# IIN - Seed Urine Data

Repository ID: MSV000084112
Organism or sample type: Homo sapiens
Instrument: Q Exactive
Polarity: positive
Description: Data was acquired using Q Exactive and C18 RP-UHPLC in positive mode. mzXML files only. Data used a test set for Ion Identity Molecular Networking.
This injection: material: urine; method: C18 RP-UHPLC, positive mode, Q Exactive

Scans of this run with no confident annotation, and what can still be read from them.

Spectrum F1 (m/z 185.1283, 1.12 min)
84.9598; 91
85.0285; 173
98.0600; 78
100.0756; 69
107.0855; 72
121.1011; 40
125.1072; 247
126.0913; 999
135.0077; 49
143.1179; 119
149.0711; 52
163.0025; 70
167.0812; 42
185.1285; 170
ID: Tentatively N-[3-(2-oxopyrrolidin-1-yl)propyl]acetamide, CC(=O)NCCCN1CCCC1=O or a related isomer (C9H16N2O2, [M+H]+). Estimated probability 0.51.
Possible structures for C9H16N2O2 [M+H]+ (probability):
N-[3-(2-oxopyrrolidin-1-yl)propyl]acetamide, CC(=O)NCCCN1CCCC1=O (0.48)
not listed (0.52)
Peaks:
85.0285: C4H5O2+
98.0600: C5H8NO+ loss of C4H9NO
100.0756: C5H10NO+ loss of C4H7NO
107.0855: C8H11+ loss of CH6N2O2
125.1072: C7H13N2+ loss of C2H4O2
126.0913: C7H12NO+ loss of C2H5NO
143.1179: C7H15N2O+ loss of C2H2O
185.1285: precursor

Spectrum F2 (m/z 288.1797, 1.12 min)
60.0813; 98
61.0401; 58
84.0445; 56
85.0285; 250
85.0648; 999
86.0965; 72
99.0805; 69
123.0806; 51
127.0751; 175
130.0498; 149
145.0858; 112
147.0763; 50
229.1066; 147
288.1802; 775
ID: Likely formula C14H25NO5 ([M+H]+, ion C14H26NO5+). Estimated probability 0.88.
Possible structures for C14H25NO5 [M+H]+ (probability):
C[N+](C)(C)CC(CC(=O)[O-])OC(=O)CC1CCCCO1 (in silico) (0.09)
not listed (0.91)
Peaks:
60.0813: C3H10N+
84.0445: C4H6NO+
85.0285: C4H5O2+
85.0648: C5H9O+
86.0965: C5H12N+
99.0805: C6H11O+
123.0806: C8H11O+
127.0751: C7H11O2+
130.0498: C5H8NO3+
145.0858: C7H13O3+
229.1066: C11H17O5+ loss of C3H9N
288.1802: precursor

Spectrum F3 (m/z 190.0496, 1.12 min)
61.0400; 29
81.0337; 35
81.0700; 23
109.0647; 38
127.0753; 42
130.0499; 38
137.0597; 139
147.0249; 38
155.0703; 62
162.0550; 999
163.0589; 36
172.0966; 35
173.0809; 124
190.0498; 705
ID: Tentatively Kynurenic acid, O=C(O)c1cc(=O)c2ccccc2[nH]1 (C10H7NO3, [M+H]+). Estimated probability 0.62.
Possible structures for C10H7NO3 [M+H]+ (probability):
Kynurenic acid, O=C(O)c1cc(=O)c2ccccc2[nH]1 (0.62)
8-hydroxy-2-quinolinecarboxylic acid, O=C(O)c1ccc2cccc(O)c2n1 (0.06)
not listed (0.32)
Peaks:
162.0550: C9H8NO2+ loss of CO
190.0498: precursor

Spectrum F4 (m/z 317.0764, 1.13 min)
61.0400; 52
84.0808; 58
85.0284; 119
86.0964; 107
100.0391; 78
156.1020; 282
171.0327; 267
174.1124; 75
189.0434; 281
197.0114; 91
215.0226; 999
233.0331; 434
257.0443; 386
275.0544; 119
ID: Low-mass fragments fit 100.0391 C4H6NO2+, 86.0964 C5H12N+, 85.0284 C4H5O2+, 84.0808 C5H10N+.

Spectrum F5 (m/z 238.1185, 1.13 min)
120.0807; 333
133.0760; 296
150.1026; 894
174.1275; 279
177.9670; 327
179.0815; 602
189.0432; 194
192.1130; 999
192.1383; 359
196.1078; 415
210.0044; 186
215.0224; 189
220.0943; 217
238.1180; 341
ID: Likely formula C11H15N3O3 ([M+H]+, ion C11H16N3O3+). Estimated probability 0.76.
Peaks:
120.0807: C8H10N+
133.0760: C8H9N2+
150.1026: C8H12N3+ loss of C3H4O3
179.0815: C9H11N2O2+ loss of C2H5NO
192.1130: C10H14N3O+ loss of CH2O2
196.1078: C9H14N3O2+ loss of C2H2O
238.1180: precursor

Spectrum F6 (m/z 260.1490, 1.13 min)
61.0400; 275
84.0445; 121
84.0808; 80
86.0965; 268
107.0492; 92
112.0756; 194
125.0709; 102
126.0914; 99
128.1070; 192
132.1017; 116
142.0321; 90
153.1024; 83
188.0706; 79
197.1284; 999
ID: Tentative composition C12H22NO5+. This scan alone may not settle the call. Some main peaks are unassigned, so the spectrum may be mixed.

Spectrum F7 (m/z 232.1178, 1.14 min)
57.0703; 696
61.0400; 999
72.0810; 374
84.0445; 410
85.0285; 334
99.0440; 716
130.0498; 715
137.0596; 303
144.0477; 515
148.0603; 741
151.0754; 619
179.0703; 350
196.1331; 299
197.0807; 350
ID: Likely formula C10H17NO5 ([M+H]+, ion C10H18NO5+). Class: Carboxylic acids and derivatives. Estimated probability 0.96.
Possible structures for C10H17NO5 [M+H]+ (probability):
CC(C)CC(=O)NC(CCC(=O)O)C(=O)O (0.18)
2-(2-methylbutanoylamino)pentanedioic acid, CCC(C)C(=O)NC(CCC(=O)O)C(=O)O (0.10)
not listed (0.72)
Peaks:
57.0703: C4H9+
72.0810: C4H10N+
84.0445: C4H6NO+
85.0285: C4H5O2+
99.0440: C5H7O2+
130.0498: C5H8NO3+
137.0596: C8H9O2+ loss of C2H9NO3
148.0603: C5H10NO4+ loss of C5H8O
151.0754: C9H11O2+ loss of CH7NO3
179.0703: C10H11O3+ loss of 2 H2O + NH3
197.0807: C10H13O4+ loss of H2O + NH3

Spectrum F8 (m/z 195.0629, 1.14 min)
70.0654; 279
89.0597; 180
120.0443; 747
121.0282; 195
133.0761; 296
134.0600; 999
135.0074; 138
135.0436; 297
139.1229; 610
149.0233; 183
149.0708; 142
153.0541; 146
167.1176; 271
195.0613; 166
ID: Low-mass fragments fit 89.0597 C4H9O2+. Possible markers: 89.0597 (polyethylene glycol unit).

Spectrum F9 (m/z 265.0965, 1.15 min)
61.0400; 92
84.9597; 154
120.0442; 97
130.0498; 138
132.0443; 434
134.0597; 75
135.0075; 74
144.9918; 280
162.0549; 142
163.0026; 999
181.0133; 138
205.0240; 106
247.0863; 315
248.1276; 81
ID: Ion formula C16H13N2O2+; adduct and structure open. This scan alone may not settle the call. Some main peaks are unassigned, so the spectrum may be mixed.

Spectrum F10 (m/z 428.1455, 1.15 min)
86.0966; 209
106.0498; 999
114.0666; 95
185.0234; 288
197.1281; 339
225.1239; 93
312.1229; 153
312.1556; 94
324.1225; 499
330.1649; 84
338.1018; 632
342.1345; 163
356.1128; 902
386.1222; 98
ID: Formula candidates: C21H22N3O7+, score 0.37. Low-mass fragments fit 106.0498 C3H8NO3+, 86.0966 C5H12N+. Possible markers: 86.0966 (leucine or isoleucine immonium).

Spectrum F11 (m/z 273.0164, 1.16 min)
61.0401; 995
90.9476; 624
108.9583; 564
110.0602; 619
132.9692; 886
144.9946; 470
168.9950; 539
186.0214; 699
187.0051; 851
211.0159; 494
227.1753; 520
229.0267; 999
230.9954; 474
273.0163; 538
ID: Reads as iron adduct ion (FeC8H13N2O5+). Estimated probability 0.85.

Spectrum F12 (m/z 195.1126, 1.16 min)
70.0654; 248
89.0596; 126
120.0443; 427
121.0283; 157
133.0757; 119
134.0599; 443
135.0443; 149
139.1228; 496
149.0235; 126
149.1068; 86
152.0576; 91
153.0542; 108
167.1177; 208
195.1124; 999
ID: Likely formula C10H14N2O2 ([M+H]+, ion C10H15N2O2+). Estimated probability 0.74.
Possible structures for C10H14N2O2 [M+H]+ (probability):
O=C1C2CCCN2C(=O)C2CCCN12 (0.11)
not listed (0.89)
Peaks:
70.0654: C4H8N+
120.0443: C7H6NO+ loss of C3H9NO
121.0283: C7H5O2+ loss of C3H10N2
133.0757: C8H9N2+ loss of C2H6O2
134.0599: C8H8NO+ loss of C2H7NO
135.0443: C8H7O2+ loss of C2H8N2
139.1228: C8H15N2+ loss of C2O2
149.1068: C9H13N2+ loss of CH2O2
152.0576: C7H8N2O2+•
167.1177: C9H15N2O+ loss of CO
195.1124: precursor

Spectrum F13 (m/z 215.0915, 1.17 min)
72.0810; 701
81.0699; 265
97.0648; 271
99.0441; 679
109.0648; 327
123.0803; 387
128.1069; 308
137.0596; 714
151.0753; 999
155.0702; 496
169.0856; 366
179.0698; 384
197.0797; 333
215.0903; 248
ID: Likely formula C10H14O5 ([M+H]+, ion C10H15O5+). Estimated probability 0.81.
Peaks:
81.0699: C6H9+
97.0648: C6H9O+
99.0441: C5H7O2+
109.0648: C7H9O+
123.0803: C8H11O+ loss of C2H4O4
137.0596: C8H9O2+ loss of C2H6O3
151.0753: C9H11O2+ loss of CH2O2 + H2O
155.0702: C8H11O3+ loss of C2H4O2
169.0856: C9H13O3+ loss of CH2O2
179.0698: C10H11O3+ loss of 2 H2O
215.0903: precursor

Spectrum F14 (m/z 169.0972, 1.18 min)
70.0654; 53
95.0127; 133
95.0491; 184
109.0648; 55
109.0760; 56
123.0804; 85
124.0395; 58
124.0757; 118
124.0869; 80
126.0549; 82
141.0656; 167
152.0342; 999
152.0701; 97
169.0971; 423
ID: Likely formula C8H12N2O2 ([M+H]+, ion C8H13N2O2+).

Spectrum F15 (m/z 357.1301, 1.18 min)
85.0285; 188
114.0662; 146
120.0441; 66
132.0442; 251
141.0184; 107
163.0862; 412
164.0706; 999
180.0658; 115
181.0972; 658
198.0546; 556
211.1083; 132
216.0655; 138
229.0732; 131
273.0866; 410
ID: Likely formula C15H17NO8 ([M+NH4]+, ion C15H21N2O8+). This scan alone may not settle the call. Estimated probability 0.82.
Possible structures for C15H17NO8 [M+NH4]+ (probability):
6-Hydroxy-5-methoxyindole glucuronide, COc1cc2cc[nH]c2cc1OC1OC(C(=O)O)C(O)C(O)C1O (0.09)
5-Hydroxy-6-methoxyindole glucuronide, COc1cc2[nH]ccc2cc1OC1OC(C(=O)O)C(O)C(O)C1O (0.03)
not listed (0.88)
Peaks:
85.0285: C4H5O2+
120.0441: C7H6NO+
132.0442: C8H6NO+
141.0184: C6H5O4+
163.0862: C9H11N2O+
164.0706: C9H10NO2+
180.0658: C9H10NO3+
181.0972: C9H13N2O2+
198.0546: C12H8NO2+
211.1083: C10H15N2O3+
216.0655: C12H10NO3+
229.0732: C13H11NO3+•
273.0866: C14H13N2O4+ loss of CH8O4

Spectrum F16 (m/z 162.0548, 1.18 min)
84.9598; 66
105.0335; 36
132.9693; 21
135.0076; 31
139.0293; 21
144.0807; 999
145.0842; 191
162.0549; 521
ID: Ion formula C9H8NO2+; adduct and structure open. This scan alone may not settle the call. Some main peaks are unassigned, so the spectrum may be mixed.

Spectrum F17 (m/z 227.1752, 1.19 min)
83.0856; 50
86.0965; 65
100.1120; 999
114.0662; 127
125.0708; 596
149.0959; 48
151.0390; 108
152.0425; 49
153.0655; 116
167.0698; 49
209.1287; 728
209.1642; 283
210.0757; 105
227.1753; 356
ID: Likely formula C12H22N2O2 ([M+H]+, ion C12H23N2O2+). Estimated probability 0.73.
Possible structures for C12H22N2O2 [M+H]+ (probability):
1,8-diazacyclotetradecane-2,7-dione, O=C1CCCCC(=O)NCCCCCCN1 (0.24)
not listed (0.76)
Peaks:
83.0856: C6H11+
86.0965: C5H12N+
100.1120: C6H14N+
125.0708: C6H9N2O+
149.0959: C10H13O+ loss of C2H10N2O
209.1642: C12H21N2O+ loss of H2O
227.1753: precursor

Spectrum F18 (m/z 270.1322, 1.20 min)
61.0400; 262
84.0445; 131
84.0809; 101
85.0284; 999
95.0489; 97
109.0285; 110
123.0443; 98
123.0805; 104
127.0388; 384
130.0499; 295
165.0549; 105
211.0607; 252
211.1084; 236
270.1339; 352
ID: Likely formula C13H19NO5 ([M+H]+, ion C13H20NO5+). Estimated probability 0.71.
Peaks:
84.0445: C4H6NO+
84.0809: C5H10N+
85.0284: C4H5O2+
95.0489: C6H7O+
109.0285: C6H5O2+
123.0443: C7H7O2+
123.0805: C8H11O+
127.0388: C6H7O3+
130.0499: C5H8NO3+
165.0549: C9H9O3+
211.0607: C10H11O5+ loss of C3H9N
270.1339: precursor

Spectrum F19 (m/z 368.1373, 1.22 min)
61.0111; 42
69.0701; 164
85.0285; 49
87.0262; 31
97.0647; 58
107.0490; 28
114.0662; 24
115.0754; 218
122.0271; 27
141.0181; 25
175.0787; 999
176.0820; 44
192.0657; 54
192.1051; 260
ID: Formula candidates: C14H26NO8S+, score 0.42. Mass differences fit C6H8O6 to 192.1051. Low-mass fragments fit 115.0754 C6H11O2+, 97.0647 C6H9O+, 69.0701 C5H9+.

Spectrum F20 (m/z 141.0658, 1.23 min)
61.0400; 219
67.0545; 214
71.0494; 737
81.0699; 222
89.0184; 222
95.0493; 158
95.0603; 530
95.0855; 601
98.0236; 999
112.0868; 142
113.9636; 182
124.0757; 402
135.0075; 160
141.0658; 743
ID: Likely formula C6H8N2O2 ([M+H]+, ion C6H9N2O2+). Estimated probability 0.89.
Peaks:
67.0545: C5H7+ loss of CH2N2O2
71.0494: C4H7O+ loss of C2H2N2O
95.0603: C5H7N2+ loss of CH2O2
98.0236: C4H4NO2+ loss of C2H5N
141.0658: precursor

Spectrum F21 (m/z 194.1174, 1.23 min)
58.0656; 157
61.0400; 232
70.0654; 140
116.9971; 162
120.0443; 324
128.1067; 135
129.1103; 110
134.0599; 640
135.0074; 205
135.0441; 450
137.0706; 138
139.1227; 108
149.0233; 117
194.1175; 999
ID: Likely formula C11H15NO2 ([M+H]+, ion C11H16NO2+). Estimated probability 0.82.
Peaks:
58.0656: C3H8N+
70.0654: C4H8N+
120.0443: C7H6NO+ loss of C4H10O
128.1067: C7H14NO+ loss of C4H2O
134.0599: C8H8NO+ loss of C3H8O
135.0441: C8H7O2+ loss of C3H9N
194.1175: precursor

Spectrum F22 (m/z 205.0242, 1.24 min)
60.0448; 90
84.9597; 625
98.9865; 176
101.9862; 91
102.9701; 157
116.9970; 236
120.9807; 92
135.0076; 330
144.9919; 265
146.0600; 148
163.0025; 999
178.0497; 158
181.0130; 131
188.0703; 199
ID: Reads as calcium adduct ion (CaC3H9N4O4+). Estimated probability 0.82.

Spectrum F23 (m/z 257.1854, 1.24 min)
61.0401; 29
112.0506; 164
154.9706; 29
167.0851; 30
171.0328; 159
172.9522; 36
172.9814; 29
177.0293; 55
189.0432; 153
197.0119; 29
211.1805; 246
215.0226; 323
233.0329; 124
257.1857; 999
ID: Ion formula C13H25N2O3+; adduct and structure open. This scan alone may not settle the call.

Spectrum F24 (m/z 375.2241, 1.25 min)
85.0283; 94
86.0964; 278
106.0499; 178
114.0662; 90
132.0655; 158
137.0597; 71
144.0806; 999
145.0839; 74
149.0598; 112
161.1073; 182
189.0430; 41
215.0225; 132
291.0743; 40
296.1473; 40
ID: Formula candidates: C16H31N4O6+, score 0.15. Low-mass fragments fit 161.1073 C10H13N2+, 144.0806 C10H10N+, 132.0655 C5H10NO3+, 114.0662 C4H8N3O+, 106.0499 C3H8NO3+, 86.0964 C5H12N+, 85.0283 C4H5O2+. Possible markers: 86.0964 (leucine or isoleucine immonium).

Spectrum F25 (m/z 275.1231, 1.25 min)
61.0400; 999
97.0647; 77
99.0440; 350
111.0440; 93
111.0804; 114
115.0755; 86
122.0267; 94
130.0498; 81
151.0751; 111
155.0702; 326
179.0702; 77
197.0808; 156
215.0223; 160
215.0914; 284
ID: Likely formula C11H18N2O6 ([M+H]+, ion C11H19N2O6+). Estimated probability 0.80.
Peaks:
97.0647: C6H9O+
99.0440: C5H7O2+
111.0440: C6H7O2+
111.0804: C7H11O+
115.0755: C6H11O2+
130.0498: C5H8NO3+
151.0751: C9H11O2+
155.0702: C8H11O3+
179.0702: C10H11O3+ loss of CH8N2O3
197.0808: C10H13O4+ loss of CH6N2O2
215.0914: C10H15O5+ loss of CH4N2O

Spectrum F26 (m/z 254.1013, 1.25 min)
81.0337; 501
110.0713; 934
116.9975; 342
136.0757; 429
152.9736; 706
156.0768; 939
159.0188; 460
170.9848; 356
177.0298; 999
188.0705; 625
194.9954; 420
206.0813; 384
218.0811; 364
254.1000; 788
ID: Mass differences fit 2 H2O to 218.0811. Low-mass fragments fit 136.0757 C8H10NO+, 110.0713 C5H8N3+, 81.0337 C5H5O+. Possible markers: 136.0757 (tyrosine immonium), 110.0713 (histidine immonium).

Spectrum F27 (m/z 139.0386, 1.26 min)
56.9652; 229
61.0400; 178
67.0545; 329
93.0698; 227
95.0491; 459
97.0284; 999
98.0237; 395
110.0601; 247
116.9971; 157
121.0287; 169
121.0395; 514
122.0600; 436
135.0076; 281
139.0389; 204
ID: Likely formula C7H6O3 ([M+H]+, ion C7H7O3+).

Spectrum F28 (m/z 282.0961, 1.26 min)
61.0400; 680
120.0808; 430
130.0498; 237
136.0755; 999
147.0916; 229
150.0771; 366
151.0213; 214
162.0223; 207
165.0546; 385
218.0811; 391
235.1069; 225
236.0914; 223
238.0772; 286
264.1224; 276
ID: Likely O=C(O)CCC(=O)NC(Cc1ccc(O)cc1)C(=O)O (C13H15NO6, [M+H]+). Class: Carboxylic acids and derivatives. Estimated probability 0.71.
Possible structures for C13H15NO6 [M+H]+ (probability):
O=C(O)CCC(=O)NC(Cc1ccc(O)cc1)C(=O)O (0.71)
not listed (0.29)
Peaks:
120.0808: C8H10N+ phenylalanine immonium
130.0498: C5H8NO3+
136.0755: C8H10NO+ tyrosine immonium
165.0546: C9H9O3+ from *C(Cc1ccc(O)cc1)C(=O)O
218.0811: C12H12NO3+ loss of CH2O2 + H2O
236.0914: C12H14NO4+ loss of CH2O2

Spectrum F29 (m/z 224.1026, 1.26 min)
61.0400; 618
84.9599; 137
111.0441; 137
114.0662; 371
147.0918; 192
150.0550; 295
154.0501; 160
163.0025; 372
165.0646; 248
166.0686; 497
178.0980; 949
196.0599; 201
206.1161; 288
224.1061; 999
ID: Mass differences fit CH2O2 to 178.0980. Low-mass fragments fit 154.0501 C7H8NO3+, 147.0918 C9H11N2+, 114.0662 C4H8N3O+, 111.0441 C6H7O2+.
